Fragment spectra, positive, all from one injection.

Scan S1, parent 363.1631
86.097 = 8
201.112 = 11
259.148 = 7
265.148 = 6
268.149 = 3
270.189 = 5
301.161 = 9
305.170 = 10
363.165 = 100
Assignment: Ion formula probably C15H24N4NaO5+. Another ion of the same compound would help confirm this. RT = 136 s.
Fragment ions: 86.097 C5H12N+ | 265.148 C9H21N4O5+ | 268.149 C12H23NNaO4+ | 301.161 C14H22N4NaO2+ | 363.165 C15H24N4NaO5+ precursor

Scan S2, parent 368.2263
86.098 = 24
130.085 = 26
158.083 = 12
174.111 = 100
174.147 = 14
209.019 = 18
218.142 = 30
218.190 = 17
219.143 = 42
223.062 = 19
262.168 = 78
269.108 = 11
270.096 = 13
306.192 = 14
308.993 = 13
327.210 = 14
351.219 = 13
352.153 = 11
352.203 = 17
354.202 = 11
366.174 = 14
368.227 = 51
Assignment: [M+CH3CN+H]+ of C14H30O8; a weak lead is heptaethylene glycol, OCCOCCOCCOCCOCCOCCOCCO or something close to it. Another ion of the same compound would help confirm this. RT = 139 s.
Fragment ions: 86.098 C5H12N+ | 130.085 C6H12NO2+ | 174.111 C8H16NO3+ | 174.147 C9H20NO2+ | 218.190 C15H24N+ | 262.168 C12H24NO5+ | 306.192 C14H28NO6+ | 368.227 C16H34NO8+ precursor

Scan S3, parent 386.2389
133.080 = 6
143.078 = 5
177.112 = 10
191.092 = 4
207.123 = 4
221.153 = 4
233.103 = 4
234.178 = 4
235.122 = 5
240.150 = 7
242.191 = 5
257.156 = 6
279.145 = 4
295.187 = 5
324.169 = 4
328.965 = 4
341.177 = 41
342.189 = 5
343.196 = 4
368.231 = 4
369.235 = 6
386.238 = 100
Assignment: Ion formula probably C20H33N3NaO3+. A better scan would help confirm this. RT = 141 s.
Fragment ions: 143.078 C4H12N2NaO2+ | 234.178 C10H24N3O3+ | 242.191 C17H24N+ | 257.156 C17H21O2+ | 343.196 C18H28N2NaO3+ | 368.231 C20H31N3NaO2+ | 386.238 C20H33N3NaO3+ precursor

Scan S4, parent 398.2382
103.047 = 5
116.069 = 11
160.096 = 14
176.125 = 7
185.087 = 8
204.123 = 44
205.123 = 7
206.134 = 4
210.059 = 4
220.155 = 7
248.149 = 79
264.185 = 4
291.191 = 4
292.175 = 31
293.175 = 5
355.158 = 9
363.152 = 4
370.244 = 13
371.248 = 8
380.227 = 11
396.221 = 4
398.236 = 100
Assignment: Ion C17H36NO9+, likely [M+H]+ of C17H35NO9; structure open. A better scan would help confirm this. RT = 143 s.
Fragment ions: 116.069 C5H10NO2+ | 160.096 C7H14NO3+ | 204.123 C9H18NO4+ | 205.123 C13H17O2+ | 210.059 C6H12NO7+ | 220.155 C10H22NO4+ | 248.149 C11H22NO5+ | 292.175 C13H26NO6+ | 370.244 C16H36NO8+ | 380.227 C17H34NO8+ | 398.236 C17H36NO9+ precursor
Chance of each structure for C17H35NO9 [M+H]+: O=CN(CCOCCOCCOCCO)CCOCCOCCOCCO (in silico), p=0.10 | other, p=0.90

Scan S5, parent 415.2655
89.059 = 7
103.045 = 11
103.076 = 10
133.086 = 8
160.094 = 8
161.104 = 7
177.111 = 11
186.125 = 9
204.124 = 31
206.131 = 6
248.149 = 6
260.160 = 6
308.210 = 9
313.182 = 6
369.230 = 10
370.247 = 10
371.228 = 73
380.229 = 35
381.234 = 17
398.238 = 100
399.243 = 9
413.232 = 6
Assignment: Ion formula probably C17H39N2O9+. Another ion of the same compound would help confirm this. RT = 144 s.
Fragment ions: 89.059 C4H9O2+ | 103.076 C5H11O2+ | 133.086 C6H13O3+ | 177.111 C8H17O4+ | 204.124 C9H18NO4+ | 308.210 C14H30NO6+ | 313.182 C13H29O8+ | 370.247 C16H36NO8+ | 371.228 C16H35O9+ | 380.229 C17H34NO8+ | 398.238 C17H36NO9+

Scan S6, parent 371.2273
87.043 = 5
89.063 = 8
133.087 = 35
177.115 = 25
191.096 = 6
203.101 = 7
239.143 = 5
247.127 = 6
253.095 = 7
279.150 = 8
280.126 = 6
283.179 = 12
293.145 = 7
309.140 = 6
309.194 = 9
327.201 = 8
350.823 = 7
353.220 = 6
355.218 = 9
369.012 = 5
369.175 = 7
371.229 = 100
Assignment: The ion is C16H35O9+. RT = 144 s

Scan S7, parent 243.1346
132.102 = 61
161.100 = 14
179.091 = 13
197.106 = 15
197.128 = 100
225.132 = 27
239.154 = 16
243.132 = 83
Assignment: Ion formula probably C11H19N2O4+. RT = 144 s.
Fragment ions: 132.102 C6H14NO2+ | 197.128 C10H17N2O2+ | 243.132 C11H19N2O4+ precursor
Chance of each structure for C11H18N2O4 [M+H]+: Pyroglutamylleucine, CC(C)CC(NC(=O)C1CCC(=O)N1)C(=O)O, p=0.10 | other, p=0.90

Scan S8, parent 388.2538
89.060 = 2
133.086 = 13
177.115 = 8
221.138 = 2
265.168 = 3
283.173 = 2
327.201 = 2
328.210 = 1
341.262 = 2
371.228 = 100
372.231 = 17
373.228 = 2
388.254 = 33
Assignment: [M+NH4]+ of C16H34O9, probably Octaethylene glycol, OCCOCCOCCOCCOCCOCCOCCOCCO. Likely class: Organooxygen compounds. RT = 146 s.
Fragment ions: 133.086 C6H13O3+ (piece *CCOCCOCCO) | 371.228 C16H35O9+ | 388.254 C16H38NO9+ precursor
Chance of each structure for C16H34O9 [M+NH4]+: Octaethylene glycol, OCCOCCOCCOCCOCCOCCOCCOCCO, p=0.89 | other, p=0.11

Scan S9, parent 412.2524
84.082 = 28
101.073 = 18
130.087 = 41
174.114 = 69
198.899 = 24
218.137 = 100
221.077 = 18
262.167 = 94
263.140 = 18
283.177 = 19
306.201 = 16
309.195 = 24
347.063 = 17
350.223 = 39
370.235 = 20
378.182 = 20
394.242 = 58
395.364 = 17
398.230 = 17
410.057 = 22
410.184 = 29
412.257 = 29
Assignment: Tentatively Octaethylene glycol, OCCOCCOCCOCCOCCOCCOCCOCCO (C16H34O9, [M+CH3CN+H]+). Another ion of the same compound would help confirm this. RT = 147 s.
Fragment ions: 84.082 C5H10N+ | 130.087 C6H12NO2+ | 174.114 C8H16NO3+ | 218.137 C10H20NO4+ | 262.167 C12H24NO5+ | 283.177 C12H27O7+ | 394.242 C18H36NO8+ | 412.257 C18H38NO9+ precursor

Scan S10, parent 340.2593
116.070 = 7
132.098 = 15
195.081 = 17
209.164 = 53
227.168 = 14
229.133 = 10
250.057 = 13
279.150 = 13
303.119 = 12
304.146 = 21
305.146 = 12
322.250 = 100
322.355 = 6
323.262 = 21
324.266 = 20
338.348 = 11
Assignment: Losses from the precursor: H2O to 322.250. Low-mass fragments fit 116.070 C5H10NO2+. Ranked ion formulas (unconfirmed): C18H34N3O3+, score 0.47. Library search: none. RT = 147 s

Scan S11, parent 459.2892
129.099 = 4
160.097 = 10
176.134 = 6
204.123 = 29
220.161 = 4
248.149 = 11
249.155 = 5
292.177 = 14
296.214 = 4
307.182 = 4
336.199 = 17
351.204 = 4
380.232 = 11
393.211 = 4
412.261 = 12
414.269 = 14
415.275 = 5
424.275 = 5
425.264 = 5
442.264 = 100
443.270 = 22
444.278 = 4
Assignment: Ion formula probably C19H43N2O10+. Another ion of the same compound would help confirm this. RT = 149 s.
Fragment ions: 160.097 C7H14NO3+ | 204.123 C9H18NO4+ | 248.149 C11H22NO5+ | 380.232 C17H34NO8+ | 414.269 C18H40NO9+ | 442.264 C19H40NO10+

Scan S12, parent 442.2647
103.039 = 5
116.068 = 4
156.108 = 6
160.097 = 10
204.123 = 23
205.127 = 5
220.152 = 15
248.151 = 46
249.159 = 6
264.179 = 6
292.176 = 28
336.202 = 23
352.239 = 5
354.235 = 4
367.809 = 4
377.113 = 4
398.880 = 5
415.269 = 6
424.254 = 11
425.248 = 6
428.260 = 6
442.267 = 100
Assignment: Ion C19H40NO10+, likely [M+H]+ of C19H39NO10; structure open. RT = 150 s.
Fragment ions: 103.039 C4H7O3+ | 160.097 C7H14NO3+ | 204.123 C9H18NO4+ | 220.152 C10H22NO4+ | 248.151 C11H22NO5+ | 264.179 C12H26NO5+ | 292.176 C13H26NO6+ | 336.202 C15H30NO7+ | 424.254 C19H38NO9+ | 442.267 C19H40NO10+ precursor
Chance of each structure for C19H39NO10 [M+H]+: O=CN(CCOCCOCCOCCO)CCOCCOCCOCCOCCO (in silico), p=0.19 | other, p=0.81

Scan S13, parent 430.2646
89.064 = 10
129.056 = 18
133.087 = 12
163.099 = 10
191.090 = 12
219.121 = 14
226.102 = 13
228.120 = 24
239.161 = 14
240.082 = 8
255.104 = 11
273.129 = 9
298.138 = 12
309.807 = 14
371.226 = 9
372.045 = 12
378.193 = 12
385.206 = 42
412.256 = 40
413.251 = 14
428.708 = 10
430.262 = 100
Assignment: Losses from the precursor: H2O to 412.256, C2H7N to 385.206. No formula scored well. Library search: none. RT = 151 s

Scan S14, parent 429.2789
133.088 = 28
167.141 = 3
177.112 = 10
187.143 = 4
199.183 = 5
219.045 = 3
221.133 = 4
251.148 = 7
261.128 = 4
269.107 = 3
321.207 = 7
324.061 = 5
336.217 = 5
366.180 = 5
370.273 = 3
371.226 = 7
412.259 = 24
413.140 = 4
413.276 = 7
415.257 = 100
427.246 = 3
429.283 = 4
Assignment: Ranked ion formulas (unconfirmed): C22H41N2O4S+, score 0.10. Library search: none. RT = 152 s

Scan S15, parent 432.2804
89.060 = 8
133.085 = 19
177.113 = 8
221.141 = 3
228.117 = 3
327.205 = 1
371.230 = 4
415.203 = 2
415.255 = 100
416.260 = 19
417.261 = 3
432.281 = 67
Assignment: [M+NH4]+ of C18H38O10, probably Nonaethylene glycol, OCCOCCOCCOCCOCCOCCOCCOCCOCCO. Likely class: Organooxygen compounds. RT = 153 s.
Fragment ions: 89.060 C4H9O2+ (piece *CCOCCO) | 133.085 C6H13O3+ (piece *CCOCCOCCO) | 177.113 C8H17O4+ (piece *CCOCCOCCOCCO) | 415.255 C18H39O10+ | 432.281 C18H42NO10+ precursor
Chance of each structure for C18H38O10 [M+NH4]+: Nonaethylene glycol, OCCOCCOCCOCCOCCOCCOCCOCCOCCO, p=0.87 | other, p=0.13

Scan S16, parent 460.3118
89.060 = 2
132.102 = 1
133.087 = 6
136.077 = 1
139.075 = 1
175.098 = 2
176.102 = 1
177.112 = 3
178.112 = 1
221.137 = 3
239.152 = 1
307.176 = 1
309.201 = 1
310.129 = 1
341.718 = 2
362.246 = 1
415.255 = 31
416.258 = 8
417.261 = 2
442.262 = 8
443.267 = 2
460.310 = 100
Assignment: Losses from the precursor: C2H7N to 415.255. Low-mass fragments fit 89.060 C4H9O2+. No formula scored well. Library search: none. RT = 153 s

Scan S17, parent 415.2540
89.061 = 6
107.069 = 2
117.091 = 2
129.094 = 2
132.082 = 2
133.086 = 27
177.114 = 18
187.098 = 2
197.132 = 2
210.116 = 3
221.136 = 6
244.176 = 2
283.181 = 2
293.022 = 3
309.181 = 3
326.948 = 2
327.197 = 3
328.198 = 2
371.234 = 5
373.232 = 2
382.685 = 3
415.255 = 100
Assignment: [M+H]+ of C18H38O10, probably Nonaethylene glycol, OCCOCCOCCOCCOCCOCCOCCOCCOCCO. Likely class: Organooxygen compounds. RT = 153 s.
Fragment ions: 89.061 C4H9O2+ (piece *CCOCCO) | 107.069 C4H11O3+ (piece *OCCOCCO) | 117.091 C6H13O2+ | 133.086 C6H13O3+ (piece *CCOCCOCCO) | 177.114 C8H17O4+ (piece *CCOCCOCCOCCO) | 187.098 C9H15O4+ | 197.132 C15H17+ | 221.136 C10H21O5+ (piece *CCOCCOCCOCCOCCO) | 327.197 C14H31O8+ (piece *OCCOCCOCCOCCOCCOCCOCCO) | 415.255 C18H39O10+ precursor
Chance of each structure for C18H38O10 [M+H]+: Nonaethylene glycol, OCCOCCOCCOCCOCCOCCOCCOCCOCCO, p=0.79 | OCCOCCOCCOCC(COCCO)COCCOCCOCCO, p=0.07 | OCCOCCOCCOCCOCCOCC(O)CCC(CO)(CO)CO, p=0.05 | other, p=0.09

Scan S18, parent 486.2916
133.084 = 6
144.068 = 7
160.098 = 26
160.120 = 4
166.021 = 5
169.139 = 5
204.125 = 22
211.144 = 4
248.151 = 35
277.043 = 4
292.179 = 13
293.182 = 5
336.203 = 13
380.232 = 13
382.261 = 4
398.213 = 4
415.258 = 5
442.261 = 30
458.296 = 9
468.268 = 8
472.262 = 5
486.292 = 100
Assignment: Ion formula probably C21H44NO11+. RT = 156 s.
Fragment ions: 133.084 C6H13O3+ | 160.098 C7H14NO3+ | 204.125 C9H18NO4+ | 248.151 C11H22NO5+ | 336.203 C15H30NO7+ | 380.232 C17H34NO8+ | 442.261 C19H40NO10+ | 458.296 C20H44NO10+ | 486.292 C21H44NO11+ precursor

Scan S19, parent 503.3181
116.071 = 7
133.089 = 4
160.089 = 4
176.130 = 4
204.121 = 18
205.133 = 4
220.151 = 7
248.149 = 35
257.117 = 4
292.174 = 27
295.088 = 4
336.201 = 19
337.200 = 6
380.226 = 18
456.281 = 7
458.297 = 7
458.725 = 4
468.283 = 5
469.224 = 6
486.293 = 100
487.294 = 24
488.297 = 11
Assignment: Ion formula probably C21H47N2O11+. Another ion of the same compound would help confirm this. RT = 158 s.
Fragment ions: 116.071 C5H10NO2+ | 204.121 C9H18NO4+ | 248.149 C11H22NO5+ | 456.281 C20H42NO10+ | 458.297 C20H44NO10+ | 468.283 C21H42NO10+ | 486.293 C21H44NO11+

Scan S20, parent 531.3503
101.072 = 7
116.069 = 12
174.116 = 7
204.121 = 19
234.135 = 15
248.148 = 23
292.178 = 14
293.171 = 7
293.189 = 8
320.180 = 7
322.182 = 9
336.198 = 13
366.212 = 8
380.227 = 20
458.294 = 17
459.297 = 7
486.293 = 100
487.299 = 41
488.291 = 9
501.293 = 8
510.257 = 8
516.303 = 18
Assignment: Losses from the precursor: C2H7N to 486.293. Low-mass fragments fit 116.069 C5H10NO2+, 101.072 C4H9N2O+. No formula scored well. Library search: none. RT = 158 s

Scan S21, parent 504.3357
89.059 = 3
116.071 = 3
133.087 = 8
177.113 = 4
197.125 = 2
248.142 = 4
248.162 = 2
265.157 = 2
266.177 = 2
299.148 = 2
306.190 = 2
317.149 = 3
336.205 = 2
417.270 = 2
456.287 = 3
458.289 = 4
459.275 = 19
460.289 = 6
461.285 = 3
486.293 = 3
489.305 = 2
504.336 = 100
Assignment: Losses from the precursor: C2H7N to 459.275. Low-mass fragments fit 116.071 C5H10NO2+, 89.059 C4H9O2+. No formula scored well. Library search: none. RT = 159 s

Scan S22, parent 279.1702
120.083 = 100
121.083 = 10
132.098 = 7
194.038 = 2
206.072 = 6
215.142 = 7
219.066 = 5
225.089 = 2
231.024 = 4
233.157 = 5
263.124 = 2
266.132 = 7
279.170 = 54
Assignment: Ion formula probably C15H23N2O3+. A better scan would help confirm this. Some main peaks are unassigned, so the spectrum may be mixed. RT = 160 s

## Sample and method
Source: Homo sapiens
Acquired on: maXis
Preparation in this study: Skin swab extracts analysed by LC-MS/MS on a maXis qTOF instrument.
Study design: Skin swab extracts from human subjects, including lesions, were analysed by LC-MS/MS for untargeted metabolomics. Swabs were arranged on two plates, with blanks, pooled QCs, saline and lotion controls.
Material: skin swab extract
Title: skin swabs
Repository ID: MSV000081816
